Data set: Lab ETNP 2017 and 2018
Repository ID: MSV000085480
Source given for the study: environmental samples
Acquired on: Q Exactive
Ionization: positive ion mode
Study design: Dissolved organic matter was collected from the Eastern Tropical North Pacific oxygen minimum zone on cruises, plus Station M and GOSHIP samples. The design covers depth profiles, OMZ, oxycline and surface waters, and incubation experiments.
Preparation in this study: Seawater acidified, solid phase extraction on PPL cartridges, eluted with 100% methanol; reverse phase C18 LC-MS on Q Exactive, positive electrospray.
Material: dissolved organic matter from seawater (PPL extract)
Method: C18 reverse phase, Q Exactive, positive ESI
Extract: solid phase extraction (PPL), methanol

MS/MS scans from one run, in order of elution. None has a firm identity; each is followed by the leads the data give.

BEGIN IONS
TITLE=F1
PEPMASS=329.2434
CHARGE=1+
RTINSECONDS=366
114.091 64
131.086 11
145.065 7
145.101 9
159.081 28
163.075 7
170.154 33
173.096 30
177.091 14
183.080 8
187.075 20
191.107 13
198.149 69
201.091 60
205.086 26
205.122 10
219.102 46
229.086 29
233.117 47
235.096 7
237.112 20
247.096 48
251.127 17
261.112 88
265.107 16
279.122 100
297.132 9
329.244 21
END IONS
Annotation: Ion formula C17H33N2O4+; adduct and structure open. This scan alone may not settle the call. Some main peaks are unassigned, so the spectrum may be mixed.

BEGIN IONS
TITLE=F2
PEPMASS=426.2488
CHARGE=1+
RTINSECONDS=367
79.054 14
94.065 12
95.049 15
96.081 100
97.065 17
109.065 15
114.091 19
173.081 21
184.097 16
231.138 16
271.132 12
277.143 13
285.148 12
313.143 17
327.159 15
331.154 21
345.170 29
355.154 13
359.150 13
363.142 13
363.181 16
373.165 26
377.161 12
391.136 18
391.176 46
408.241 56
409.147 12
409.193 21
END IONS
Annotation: Ion formula probably C22H36NO7+.
Peak assignments: 363.181 C20H27O6+ (loss of C2H9NO); 345.170 C20H25O5+ (loss of C2H11NO2); 331.154 C19H23O5+ (loss of C3H13NO2); 327.159 C20H23O4+ (loss of C2H13NO3); 313.143 C19H21O4+ (loss of C3H15NO3); 277.143 C16H21O4+ (loss of C6H15NO3); 231.138 C15H19O2+ (loss of C7H17NO5); 184.097 C9H14NO3+; 173.081 C8H13O4+; 114.091 C6H12NO+; 109.065 C7H9O+; 97.065 C6H9O+; 96.081 C6H10N+; 95.049 C6H7O+; 94.065 C6H8N+; 79.054 C6H7+

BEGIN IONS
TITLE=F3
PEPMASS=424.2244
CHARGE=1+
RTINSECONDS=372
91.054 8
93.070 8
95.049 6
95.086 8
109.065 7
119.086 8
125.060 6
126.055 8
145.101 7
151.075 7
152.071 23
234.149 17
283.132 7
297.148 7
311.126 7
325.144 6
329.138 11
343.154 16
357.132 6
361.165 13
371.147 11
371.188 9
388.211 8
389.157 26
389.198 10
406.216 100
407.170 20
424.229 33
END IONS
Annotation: Likely formula C23H34ClNO4 ([M+H]+, ion C23H35ClNO4+). This scan alone may not settle the call.
Peak assignments: 424.229 C23H35ClNO4+ precursor; 406.216 C23H33ClNO3+ (loss of H2O); 343.154 C17H26ClNO4+•; 329.138 C16H24ClNO4+•; 234.149 C14H20NO2+ (loss of C9H15ClO2); 152.071 C8H10NO2+; 151.075 C9H11O2+; 126.055 C6H8NO2+; 125.060 C7H9O2+; 119.086 C9H11+; 109.065 C7H9O+; 95.086 C7H11+; 95.049 C6H7O+; 93.070 C7H9+; 91.054 C7H7+

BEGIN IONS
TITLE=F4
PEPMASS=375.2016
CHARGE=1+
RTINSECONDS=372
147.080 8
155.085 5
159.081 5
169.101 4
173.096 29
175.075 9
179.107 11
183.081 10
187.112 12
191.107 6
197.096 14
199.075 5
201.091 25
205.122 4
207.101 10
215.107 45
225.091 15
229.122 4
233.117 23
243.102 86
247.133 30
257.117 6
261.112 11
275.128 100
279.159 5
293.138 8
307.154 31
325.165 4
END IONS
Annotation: Likely formula C18H30O8 ([M+H]+, ion C18H31O8+).
Peak assignments: 325.165 C17H25O6+ (loss of CH6O2); 307.154 C17H23O5+ (loss of CH8O3); 293.138 C16H21O5+ (loss of C2H10O3); 279.159 C16H23O4+ (loss of C2H8O4); 275.128 C16H19O4+ (loss of C2H12O4); 261.112 C15H17O4+ (loss of C3H14O4); 257.117 C16H17O3+ (loss of C2H14O5); 247.133 C15H19O3+ (loss of C3H12O5); 243.102 C15H15O3+ (loss of C3H16O5); 229.122 C15H17O2+ (loss of C3H14O6); 205.122 C13H17O2+ (loss of C5H14O6); 201.091 C13H13O2+ (loss of C5H18O6); 199.075 C13H11O2+ (loss of C5H20O6); 197.096 C14H13O+ (loss of C4H18O7); 191.107 C12H15O2+ (loss of C6H16O6); 187.112 C13H15O+ (loss of C5H16O7); 183.081 C13H11O+ (loss of C5H20O7); 179.107 C11H15O2+ (loss of C7H16O6); 175.075 C11H11O2+; 173.096 C12H13O+; 169.101 C13H13+; 159.081 C11H11O+; 155.085 C12H11+; 147.080 C10H11O+

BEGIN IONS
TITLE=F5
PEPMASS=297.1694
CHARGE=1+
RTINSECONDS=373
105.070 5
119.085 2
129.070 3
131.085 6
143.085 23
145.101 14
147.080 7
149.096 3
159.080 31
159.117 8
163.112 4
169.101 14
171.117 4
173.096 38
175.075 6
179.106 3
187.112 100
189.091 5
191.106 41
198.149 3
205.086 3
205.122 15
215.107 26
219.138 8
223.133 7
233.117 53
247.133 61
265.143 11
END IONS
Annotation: Likely formula C16H24O5 ([M+H]+, ion C16H25O5+).
Peak assignments: 265.143 C15H21O4+ (loss of CH4O); 247.133 C15H19O3+ (loss of CH6O2); 233.117 C14H17O3+ (loss of C2H8O2); 223.133 C13H19O3+ (loss of C3H6O2); 219.138 C14H19O2+ (loss of C2H6O3); 215.107 C14H15O2+ (loss of C2H10O3); 205.122 C13H17O2+ (loss of C3H8O3); 191.106 C12H15O2+ (loss of C4H10O3); 187.112 C13H15O+ (loss of C3H10O4); 171.117 C13H15+ (loss of C3H10O5); 169.101 C13H13+ (loss of C3H12O5); 163.112 C11H15O+ (loss of C5H10O4); 159.117 C12H15+ (loss of C4H10O5); 159.080 C11H11O+ (loss of C5H14O4); 147.080 C10H11O+ (loss of C6H14O4); 143.085 C11H11+ (loss of C5H14O5); 131.085 C10H11+ (loss of C6H14O5); 105.070 C8H9+ (loss of C8H16O5)

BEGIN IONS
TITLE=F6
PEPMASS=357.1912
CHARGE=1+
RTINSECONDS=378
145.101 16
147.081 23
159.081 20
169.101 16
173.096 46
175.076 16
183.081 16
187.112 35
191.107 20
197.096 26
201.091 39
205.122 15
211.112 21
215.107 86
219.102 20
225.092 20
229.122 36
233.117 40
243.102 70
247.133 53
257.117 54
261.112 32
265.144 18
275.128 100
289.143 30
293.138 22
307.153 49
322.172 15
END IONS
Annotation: Likely formula C18H28O7 ([M+H]+, ion C18H29O7+).
Peak assignments: 293.138 C16H21O5+ (loss of C2H8O2); 289.143 C17H21O4+ (loss of CH8O3); 275.128 C16H19O4+ (loss of C2H10O3); 265.144 C15H21O4+ (loss of C3H8O3); 261.112 C15H17O4+ (loss of C3H12O3); 257.117 C16H17O3+ (loss of C2H12O4); 247.133 C15H19O3+ (loss of C3H10O4); 243.102 C15H15O3+ (loss of C3H14O4); 229.122 C15H17O2+ (loss of C3H12O5); 225.092 C15H13O2+ (loss of C3H16O5); 211.112 C15H15O+ (loss of C3H14O6); 205.122 C13H17O2+ (loss of C5H12O5); 191.107 C12H15O2+ (loss of C6H14O5); 187.112 C13H15O+ (loss of C5H14O6); 183.081 C13H11O+ (loss of C5H18O6); 175.076 C11H11O2+ (loss of C7H18O5); 173.096 C12H13O+ (loss of C6H16O6); 169.101 C13H13+ (loss of C5H16O7); 159.081 C11H11O+ (loss of C7H18O6); 147.081 C10H11O+

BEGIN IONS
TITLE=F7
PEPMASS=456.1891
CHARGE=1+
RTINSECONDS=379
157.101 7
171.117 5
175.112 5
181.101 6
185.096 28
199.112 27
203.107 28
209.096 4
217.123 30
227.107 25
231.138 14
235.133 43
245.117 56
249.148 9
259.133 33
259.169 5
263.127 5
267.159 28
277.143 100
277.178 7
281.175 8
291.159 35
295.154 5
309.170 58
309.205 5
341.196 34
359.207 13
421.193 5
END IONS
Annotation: Fragments with one fitting formula: 157.101 C12H13+. Formula candidates: C20H31N3O7P+ (100% of fragment height).

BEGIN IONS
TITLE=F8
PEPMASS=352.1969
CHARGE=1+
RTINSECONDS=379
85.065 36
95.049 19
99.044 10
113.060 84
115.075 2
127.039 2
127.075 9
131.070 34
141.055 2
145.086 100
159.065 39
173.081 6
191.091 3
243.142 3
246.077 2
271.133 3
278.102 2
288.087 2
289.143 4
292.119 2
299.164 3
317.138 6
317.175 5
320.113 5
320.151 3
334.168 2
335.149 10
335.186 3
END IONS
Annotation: Ion formula probably C15H30NO8+.
Peak assignments: 173.081 C8H13O4+ (loss of C7H17NO4); 159.065 C7H11O4+ (loss of C8H19NO4); 131.070 C6H11O3+; 127.075 C7H11O2+; 113.060 C6H9O2+; 99.044 C5H7O2+; 95.049 C6H7O+; 85.065 C5H9O+
